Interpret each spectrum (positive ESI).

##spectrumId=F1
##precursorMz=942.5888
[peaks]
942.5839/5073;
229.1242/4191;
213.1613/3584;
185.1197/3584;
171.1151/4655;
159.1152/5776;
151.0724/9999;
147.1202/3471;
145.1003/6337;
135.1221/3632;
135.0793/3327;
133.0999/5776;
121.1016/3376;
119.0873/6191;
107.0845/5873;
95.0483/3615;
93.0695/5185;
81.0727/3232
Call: Small ions: 171.1151 C13H15+, 159.1152 C12H15+, 145.1003 C11H13+, 107.0845 C8H11+, 93.0695 C7H9+. Retention time: 9.4 min.

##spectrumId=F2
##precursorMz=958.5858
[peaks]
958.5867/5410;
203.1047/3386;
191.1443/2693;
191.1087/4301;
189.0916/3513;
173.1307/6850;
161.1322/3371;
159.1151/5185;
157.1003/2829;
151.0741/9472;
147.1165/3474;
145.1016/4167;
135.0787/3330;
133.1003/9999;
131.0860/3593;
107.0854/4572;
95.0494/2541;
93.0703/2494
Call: Ion formula probably C53H84NO14+. Estimated probability 0.88. Retention time: 9.4 min.
Peak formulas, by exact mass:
  958.5867 C53H84NO14+ (precursor)
  203.1047 C13H15O2+
  173.1307 C13H17+
  159.1151 C12H15+
  157.1003 C12H13+
  151.0741 C9H11O2+
  135.0787 C9H11O+
  107.0854 C8H11+

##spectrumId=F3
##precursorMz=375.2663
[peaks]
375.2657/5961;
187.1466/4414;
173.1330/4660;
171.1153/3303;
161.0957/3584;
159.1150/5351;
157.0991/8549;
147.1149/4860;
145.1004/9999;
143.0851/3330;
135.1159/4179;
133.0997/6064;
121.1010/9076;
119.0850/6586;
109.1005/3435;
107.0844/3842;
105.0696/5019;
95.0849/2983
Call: Ion formula probably C27H35O+. Estimated probability 0.74. Retention time: 9.5 min.
Peak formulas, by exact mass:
  375.2657 C27H35O+ (precursor)
  187.1466 C14H19+
  171.1153 C13H15+
  161.0957 C11H13O+
  159.1150 C12H15+
  157.0991 C12H13+
  145.1004 C11H13+
  143.0851 C11H11+
  119.0850 C9H11+
  109.1005 C8H13+
  107.0844 C8H11+
  105.0696 C8H9+
  95.0849 C7H11+
Structure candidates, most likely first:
  0.13 3-hydroxy-10'-apo-alpha-carotenal, CC(C=CC=O)=CC=CC=C(C)C=CC=C(C)C=CC1C(C)=CC(O)CC1(C)C as [M+H-H2O]+
  0.09 CC(C=CC=O)=CC=CC=C(C)C=CC=C(C)C=CC1C(C)=CC=CC1(C)C as [M+H]+ (in silico)
  0.78 not listed

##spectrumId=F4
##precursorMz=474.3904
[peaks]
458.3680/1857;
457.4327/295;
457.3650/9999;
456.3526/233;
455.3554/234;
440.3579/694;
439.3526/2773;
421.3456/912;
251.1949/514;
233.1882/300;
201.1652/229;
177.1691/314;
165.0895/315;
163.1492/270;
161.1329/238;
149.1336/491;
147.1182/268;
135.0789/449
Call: Mass differences fit H2O + NH3 to 439.3526. Tentative formulas, best first: C30H52NO3+, score 0.65. Under C30H52NO3+: fragment formulas: 457.3650 C30H49O3+, 439.3526 C30H47O2+, 421.3456 C30H45O+, 135.0789 C9H11O+. Retention time: 9.5 min.

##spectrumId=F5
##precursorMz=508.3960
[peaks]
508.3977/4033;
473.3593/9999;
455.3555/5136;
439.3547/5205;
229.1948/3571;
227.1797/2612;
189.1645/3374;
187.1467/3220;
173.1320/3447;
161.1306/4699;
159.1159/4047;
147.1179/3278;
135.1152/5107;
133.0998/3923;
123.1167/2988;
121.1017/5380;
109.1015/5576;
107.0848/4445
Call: Composition C30H54NO5+; not identified further. This scan alone may not settle the call. Estimated probability 0.93. Retention time: 9.5 min.
Peak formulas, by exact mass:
  508.3977 C30H54NO5+ (precursor)
  473.3593 C30H49O4+
  187.1467 C14H19+
  173.1320 C13H17+
  159.1159 C12H15+
  123.1167 C9H15+
  107.0848 C8H11+

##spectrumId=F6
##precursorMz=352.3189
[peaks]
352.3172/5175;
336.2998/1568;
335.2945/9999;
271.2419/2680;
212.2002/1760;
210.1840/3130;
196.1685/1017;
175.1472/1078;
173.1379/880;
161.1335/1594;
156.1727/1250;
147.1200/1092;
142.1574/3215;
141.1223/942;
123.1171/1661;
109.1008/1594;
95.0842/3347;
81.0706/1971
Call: Ion formula probably C22H42NO2+. Retention time: 9.5 min.

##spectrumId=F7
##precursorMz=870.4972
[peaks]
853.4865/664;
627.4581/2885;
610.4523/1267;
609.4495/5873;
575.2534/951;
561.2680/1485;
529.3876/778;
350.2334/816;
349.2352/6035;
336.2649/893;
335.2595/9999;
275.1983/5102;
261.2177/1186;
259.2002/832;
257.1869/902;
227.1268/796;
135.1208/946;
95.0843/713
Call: Small ions: 95.0843 C7H11+. Retention time: 9.6 min.

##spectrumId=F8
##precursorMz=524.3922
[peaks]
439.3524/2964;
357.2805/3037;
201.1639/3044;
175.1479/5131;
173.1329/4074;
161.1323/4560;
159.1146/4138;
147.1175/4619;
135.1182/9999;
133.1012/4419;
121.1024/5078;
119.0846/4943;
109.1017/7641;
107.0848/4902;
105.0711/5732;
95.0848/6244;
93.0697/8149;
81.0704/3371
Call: Small ions: 119.0846 C9H11+, 107.0848 C8H11+, 95.0848 C7H11+, 93.0697 C7H9+. Retention time: 9.6 min.

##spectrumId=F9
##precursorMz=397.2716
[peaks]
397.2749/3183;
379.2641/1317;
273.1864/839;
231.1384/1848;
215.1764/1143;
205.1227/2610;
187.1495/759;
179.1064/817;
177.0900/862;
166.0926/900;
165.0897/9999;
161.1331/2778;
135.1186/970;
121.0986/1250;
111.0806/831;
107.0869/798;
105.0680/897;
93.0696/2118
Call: Small ions: 93.0696 C7H9+. Retention time: 9.6 min.

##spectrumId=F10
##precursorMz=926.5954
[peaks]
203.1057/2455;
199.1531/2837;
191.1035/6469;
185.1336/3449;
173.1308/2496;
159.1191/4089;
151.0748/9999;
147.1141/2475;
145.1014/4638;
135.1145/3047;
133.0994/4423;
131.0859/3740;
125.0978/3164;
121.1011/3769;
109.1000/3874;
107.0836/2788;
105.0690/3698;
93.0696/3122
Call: Small ions: 173.1308 C13H17+, 151.0748 C9H11O2+, 109.1000 C8H13+, 105.0690 C8H9+, 93.0696 C7H9+. Retention time: 9.6 min.

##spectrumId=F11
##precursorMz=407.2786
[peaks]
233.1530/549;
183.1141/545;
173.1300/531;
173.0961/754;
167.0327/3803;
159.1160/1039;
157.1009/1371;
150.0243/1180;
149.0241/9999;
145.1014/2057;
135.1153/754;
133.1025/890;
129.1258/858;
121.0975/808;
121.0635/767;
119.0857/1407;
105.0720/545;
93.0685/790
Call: Likely formula C24H38O5 ([M+H]+, ion C24H39O5+). Retention time: 9.6 min.

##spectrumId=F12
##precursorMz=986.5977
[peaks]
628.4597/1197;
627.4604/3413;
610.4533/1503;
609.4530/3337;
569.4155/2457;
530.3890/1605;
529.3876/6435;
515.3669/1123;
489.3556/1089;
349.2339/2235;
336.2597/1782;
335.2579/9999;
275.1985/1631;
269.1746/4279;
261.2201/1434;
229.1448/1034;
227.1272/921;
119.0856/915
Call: Ion formula probably C51H88NO17+. Estimated probability 0.64. Retention time: 9.6 min.
Peak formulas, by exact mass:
  628.4597 C31H66NO11+
  610.4533 C39H62O5+•
  609.4530 C32H65O10+
  569.4155 C36H57O5+
  515.3669 C32H51O5+
  489.3556 C30H49O5+
  349.2339 C21H33O4+
  335.2579 C24H33N+•
  275.1985 C18H27O2+
  269.1746 C18H23NO+•
  261.2201 C18H29O+
  229.1448 C15H19NO+•
  227.1272 C12H19O4+

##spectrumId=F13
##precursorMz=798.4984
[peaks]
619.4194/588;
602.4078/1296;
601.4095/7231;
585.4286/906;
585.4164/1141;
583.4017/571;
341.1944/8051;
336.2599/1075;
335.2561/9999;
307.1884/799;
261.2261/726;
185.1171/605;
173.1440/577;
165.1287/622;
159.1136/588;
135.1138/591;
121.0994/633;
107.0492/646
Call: Small ions: 107.0492 C7H7O+. Retention time: 9.6 min.

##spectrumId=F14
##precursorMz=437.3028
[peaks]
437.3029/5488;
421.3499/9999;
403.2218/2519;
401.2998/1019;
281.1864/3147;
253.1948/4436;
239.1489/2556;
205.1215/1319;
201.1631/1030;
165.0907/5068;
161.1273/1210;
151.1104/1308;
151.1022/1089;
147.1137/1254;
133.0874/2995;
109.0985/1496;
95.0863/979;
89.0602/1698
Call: Unassigned. Retention time: 9.7 min.

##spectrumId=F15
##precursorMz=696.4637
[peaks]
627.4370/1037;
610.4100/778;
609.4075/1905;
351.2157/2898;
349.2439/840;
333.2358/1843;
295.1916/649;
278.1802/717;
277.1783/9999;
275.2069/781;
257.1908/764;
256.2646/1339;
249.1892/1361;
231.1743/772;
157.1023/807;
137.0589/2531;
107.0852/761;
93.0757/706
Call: Small ions: 107.0852 C8H11+. Retention time: 9.7 min.

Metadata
Organism or sample type: Euphorbia lagascae
Instrument: maXis
Method: LC-MS/MS reverse phase C18, ESI positive, qTOF maXis II
Setting: botanical garden greenhouse
Material: whole plant, pooled specimens
Extract: ethyl acetate then acetonitrile
Data set: Metabolomic profiles of 43 Euphorbia species
Tags: Euphorbia, LC-MS
MassIVE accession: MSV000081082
